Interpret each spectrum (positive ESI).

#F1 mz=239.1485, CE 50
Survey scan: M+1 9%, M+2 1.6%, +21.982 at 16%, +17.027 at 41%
(68.5938,21),(89.0596,100) <C4H9O2+>,(211.0687,25)
-> The ion is C10H23O6+. This scan alone may not settle the call. Confidence 0.92. RT 605 s.
Structure candidates for C10H22O6 [M+H]+, most likely first: 0.29 pentaethylene glycol, OCCOCCOCCOCCOCCO; 0.71 other

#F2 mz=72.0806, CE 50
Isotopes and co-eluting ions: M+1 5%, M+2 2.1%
(44.0495,12) <C2H6N+ (loss of C2H4)>,(55.0543,33) <C4H7+ (loss of NH3)>,(72.0806,100) <precursor>
-> Ion C4H10N+, likely [M+H]+ of C4H9N; structure open. Confidence 0.88. RT 605 s.
Structure candidates, most likely first: 0.22 Pyrrolidine, C1CCNC1 as [M+H]+; 0.03 1-aminobutan-2-ol, CCC(O)CN as [M+H-H2O]+; 0.75 other

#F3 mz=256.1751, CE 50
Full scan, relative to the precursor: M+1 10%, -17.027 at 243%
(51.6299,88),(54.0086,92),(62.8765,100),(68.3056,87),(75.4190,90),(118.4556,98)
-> Best ion formula, uncertain: C10H26NO6+. Another ion of the same compound would help confirm this. Some main peaks are unassigned, so the spectrum may be mixed. RT 605 s.

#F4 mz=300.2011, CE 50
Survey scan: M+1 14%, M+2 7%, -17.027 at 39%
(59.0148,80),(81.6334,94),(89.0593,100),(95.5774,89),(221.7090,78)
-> Best ion formula, uncertain: C12H30NO7+. Another ion of the same compound would help confirm this. Some main peaks are unassigned, so the spectrum may be mixed. RT 605 s.

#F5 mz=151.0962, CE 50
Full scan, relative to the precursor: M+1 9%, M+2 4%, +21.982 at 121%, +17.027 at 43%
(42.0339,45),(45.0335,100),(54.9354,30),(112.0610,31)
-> The ion is C6H15O4+. Some main peaks are unassigned, so the spectrum may be mixed. RT 605 s.

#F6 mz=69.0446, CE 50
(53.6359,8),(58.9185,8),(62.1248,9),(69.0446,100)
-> The ion is C3H5N2+. Another ion of the same compound would help confirm this. RT 605 s.

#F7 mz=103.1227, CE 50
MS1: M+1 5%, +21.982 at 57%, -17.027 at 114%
(58.0652,96) <C3H8N+ (loss of C2H7N)>,(86.0964,100) <C5H12N+ (loss of NH3)>
-> Ion C5H15N2+, likely [M+H]+ of C5H14N2; structure open. Confidence 0.99. RT 605 s.
Structure candidates for C5H14N2 [M+H]+, most likely first: 0.43 Dimethylaminopropylamine, CN(C)CCCN; 0.05 N'-ethylpropane-1,3-diamine, CCNCCCN; 0.52 other

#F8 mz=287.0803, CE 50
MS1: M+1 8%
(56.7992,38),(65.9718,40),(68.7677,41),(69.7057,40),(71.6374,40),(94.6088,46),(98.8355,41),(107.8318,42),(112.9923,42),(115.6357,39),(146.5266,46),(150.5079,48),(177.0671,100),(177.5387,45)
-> Best ion formula, uncertain: C9H21O6P2+. This scan alone may not settle the call. Some main peaks are unassigned, so the spectrum may be mixed. RT 605 s.

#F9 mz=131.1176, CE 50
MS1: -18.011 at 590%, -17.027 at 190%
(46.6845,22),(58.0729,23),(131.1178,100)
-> The ion is C6H15N2O+. This scan alone may not settle the call. RT 605 s.

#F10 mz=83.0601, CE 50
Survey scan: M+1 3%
(40.2303,3),(42.0338,100) <C2H4N+ (loss of C2H3N)>,(44.7495,3),(52.4002,3),(69.3728,3),(71.4021,3),(83.0604,36) <precursor>
-> The ion is C4H7N2+. This scan alone may not settle the call. Confidence 0.98. RT 606 s.

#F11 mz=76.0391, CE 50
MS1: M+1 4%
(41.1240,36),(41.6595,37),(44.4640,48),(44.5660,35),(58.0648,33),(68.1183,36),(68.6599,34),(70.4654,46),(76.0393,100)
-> Best ion formula, uncertain: C2H6NO2+. This scan alone may not settle the call. Some main peaks are unassigned, so the spectrum may be mixed. RT 606 s.

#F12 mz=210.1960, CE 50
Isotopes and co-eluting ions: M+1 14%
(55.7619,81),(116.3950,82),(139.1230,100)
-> The ion is C12H24N3+. This scan alone may not settle the call. Some main peaks are unassigned, so the spectrum may be mixed. RT 606 s.

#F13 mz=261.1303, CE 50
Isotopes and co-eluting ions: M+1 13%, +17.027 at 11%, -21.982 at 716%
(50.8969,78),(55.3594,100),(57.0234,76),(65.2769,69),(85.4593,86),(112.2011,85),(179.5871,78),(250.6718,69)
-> The ion is C10H22NaO6+. Another ion of the same compound would help confirm this. Some main peaks are unassigned, so the spectrum may be mixed. RT 606 s.

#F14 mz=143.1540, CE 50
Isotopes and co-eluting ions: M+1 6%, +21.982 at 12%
(44.0496,33) <C2H6N+ (loss of C6H13N)>,(48.4229,33),(63.2600,31),(72.0808,83) <C4H10N+ (loss of C4H9N)>,(90.6438,40),(90.7531,31),(100.1122,100) <C6H14N+ (loss of C2H5N)>
-> The ion is C8H19N2+. Confidence 0.98. RT 606 s.

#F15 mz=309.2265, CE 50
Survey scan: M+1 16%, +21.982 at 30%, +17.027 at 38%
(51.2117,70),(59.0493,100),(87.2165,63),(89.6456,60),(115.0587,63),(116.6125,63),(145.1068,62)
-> The ion is C15H33O6+. Some main peaks are unassigned, so the spectrum may be mixed. RT 606 s.

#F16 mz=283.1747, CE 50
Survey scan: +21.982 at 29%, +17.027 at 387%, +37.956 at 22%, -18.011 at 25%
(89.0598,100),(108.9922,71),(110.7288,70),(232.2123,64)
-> Best ion formula, uncertain: C12H27O7+. RT 606 s.

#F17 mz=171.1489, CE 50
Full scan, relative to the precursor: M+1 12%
(46.0651,77) <C2H8N+>,(62.0511,20),(67.9229,21),(72.0443,100) <C3H6NO+ (loss of C6H13N)>,(83.0855,25) <C6H11+ (piece *C1CCCCC1)>,(89.0709,83) <C3H9N2O+ (loss of C6H10)>,(90.8602,20),(171.1495,70) <precursor>
-> Likely 3-Cyclohexyl-1,1-dimethylurea, CN(C)C(=O)NC1CCCCC1 (C9H18N2O, [M+H]+). Confidence 0.89. RT 607 s.
Structure candidates for C9H18N2O [M+H]+, most likely first: 0.89 3-Cyclohexyl-1,1-dimethylurea, CN(C)C(=O)NC1CCCCC1; 0.11 other

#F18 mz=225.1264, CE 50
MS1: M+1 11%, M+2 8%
(58.0653,100) <C3H8N+>,(66.8620,32),(83.9577,29),(168.0689,30) <C5H14NO3S+ (loss of C3H7N)>
-> Best ion formula, uncertain: C8H21N2O3S+. Confidence 0.69. RT 607 s.
Structure candidates for C8H21N2O3S [M]+, most likely first: 0.23 3-aminopropyl-dimethyl-(3-sulfopropyl)azanium, C[N+](C)(CCCN)CCCS(=O)(=O)O; 0.77 other

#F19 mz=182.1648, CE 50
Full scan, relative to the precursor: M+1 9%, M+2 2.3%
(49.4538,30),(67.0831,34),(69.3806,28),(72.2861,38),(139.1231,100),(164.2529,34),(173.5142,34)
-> The ion is C10H20N3+. This scan alone may not settle the call. Some main peaks are unassigned, so the spectrum may be mixed. RT 607 s.

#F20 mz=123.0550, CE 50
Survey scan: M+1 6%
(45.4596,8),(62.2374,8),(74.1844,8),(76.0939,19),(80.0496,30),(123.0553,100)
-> The ion is C6H7N2O+. This scan alone may not settle the call. RT 607 s.

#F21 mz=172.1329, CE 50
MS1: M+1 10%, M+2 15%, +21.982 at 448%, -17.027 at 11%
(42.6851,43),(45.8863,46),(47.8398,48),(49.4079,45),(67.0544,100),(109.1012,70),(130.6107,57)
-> The ion is C9H18NO2+. Some main peaks are unassigned, so the spectrum may be mixed. RT 607 s.

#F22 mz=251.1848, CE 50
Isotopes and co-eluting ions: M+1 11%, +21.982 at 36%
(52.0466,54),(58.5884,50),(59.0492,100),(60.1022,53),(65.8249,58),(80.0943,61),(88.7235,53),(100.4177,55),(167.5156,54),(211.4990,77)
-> Best ion formula, uncertain: C12H27O5+. Some main peaks are unassigned, so the spectrum may be mixed. RT 607 s.

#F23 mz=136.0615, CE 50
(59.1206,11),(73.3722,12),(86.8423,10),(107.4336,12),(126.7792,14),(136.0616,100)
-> The ion is C5H6N5+. This scan alone may not settle the call. RT 607 s.

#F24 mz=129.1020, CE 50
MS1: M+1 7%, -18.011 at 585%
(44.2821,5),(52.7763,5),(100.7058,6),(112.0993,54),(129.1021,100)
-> The ion is C6H13N2O+. This scan alone may not settle the call. Confidence 0.96. RT 608 s.
Structure candidates for C6H12N2O [M+H]+, most likely first: 0.24 N-(3,4,5,6-tetrahydro-2H-azepin-7-yl)hydroxylamine, ONC1=NCCCCC1; 0.76 other

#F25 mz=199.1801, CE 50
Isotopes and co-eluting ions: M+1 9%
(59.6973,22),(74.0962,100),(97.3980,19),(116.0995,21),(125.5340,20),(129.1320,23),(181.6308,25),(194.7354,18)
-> Ion C11H23N2O+, likely [M+H]+ of C11H22N2O; structure open. Some main peaks are unassigned, so the spectrum may be mixed. RT 608 s.

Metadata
Instrument: Thermo Orbitrap Exploris 240
This injection: run type: blank
Study: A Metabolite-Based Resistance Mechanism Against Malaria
